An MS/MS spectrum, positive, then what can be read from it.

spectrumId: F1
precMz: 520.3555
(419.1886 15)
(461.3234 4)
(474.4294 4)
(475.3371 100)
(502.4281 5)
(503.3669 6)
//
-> Tentative composition C30H51NO4P+. This scan alone may not settle the call. Observed at 19.3 min.

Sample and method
Organism: Homo sapiens
Instrument: LTQ Orbitrap Velos
Preparation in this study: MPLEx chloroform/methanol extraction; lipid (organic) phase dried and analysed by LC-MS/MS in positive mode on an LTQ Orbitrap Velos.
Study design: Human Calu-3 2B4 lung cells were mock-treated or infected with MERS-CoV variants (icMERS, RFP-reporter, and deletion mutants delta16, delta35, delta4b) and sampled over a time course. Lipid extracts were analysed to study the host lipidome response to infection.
Sample metadata: time: 7 hours; method: lipidomics, positive mode; material: Calu-3 2B4 cells; treatment: mock infection
Data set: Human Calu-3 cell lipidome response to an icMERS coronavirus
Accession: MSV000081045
